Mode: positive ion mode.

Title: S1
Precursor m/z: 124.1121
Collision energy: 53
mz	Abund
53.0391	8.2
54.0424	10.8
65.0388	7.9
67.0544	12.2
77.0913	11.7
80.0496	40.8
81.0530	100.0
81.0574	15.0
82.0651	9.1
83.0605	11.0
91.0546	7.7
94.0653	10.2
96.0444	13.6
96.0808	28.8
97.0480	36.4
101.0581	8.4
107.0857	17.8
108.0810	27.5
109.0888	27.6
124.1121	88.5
Ion formula probably C8H14N+. It comes off at 70 s.

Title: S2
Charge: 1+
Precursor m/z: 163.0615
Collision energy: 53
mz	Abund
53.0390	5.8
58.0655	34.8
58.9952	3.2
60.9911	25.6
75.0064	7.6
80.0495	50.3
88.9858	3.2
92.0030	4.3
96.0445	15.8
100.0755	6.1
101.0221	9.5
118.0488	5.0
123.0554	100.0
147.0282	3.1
Small ions: 100.0755 C5H10NO+, 96.0445 C5H6NO+, 80.0495 C5H6N+, 58.0655 C3H8N+, 53.0390 C4H5+. It comes off at 192 s.

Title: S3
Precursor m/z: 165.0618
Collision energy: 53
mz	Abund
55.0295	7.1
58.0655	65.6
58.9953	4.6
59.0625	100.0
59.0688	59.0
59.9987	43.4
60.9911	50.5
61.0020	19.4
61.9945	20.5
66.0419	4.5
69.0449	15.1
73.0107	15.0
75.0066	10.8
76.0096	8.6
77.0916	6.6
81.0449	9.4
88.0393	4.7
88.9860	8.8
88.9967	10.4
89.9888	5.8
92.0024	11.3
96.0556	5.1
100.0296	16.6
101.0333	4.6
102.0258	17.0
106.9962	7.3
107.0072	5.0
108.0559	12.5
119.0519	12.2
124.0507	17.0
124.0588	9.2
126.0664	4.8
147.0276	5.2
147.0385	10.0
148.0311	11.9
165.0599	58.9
Small ions: 96.0556 C4H6N3+, 81.0449 C4H5N2+, 69.0449 C3H5N2+. The spectrum may be mixed. It comes off at 175 s.

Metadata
Species: Mus musculus
Mass spectrometer: Thermo Q Exactive Orbitrap
Sample: time: 4 h after injection; treatment: vehicle (saline); material: duodenum intestinal content; sample source: Intestinal content; treatment group: Vehicle; chromatography: HILIC; Merck SeQuant ZIC-HILIC (150 x 2.1 mm, 5 µm)
Project: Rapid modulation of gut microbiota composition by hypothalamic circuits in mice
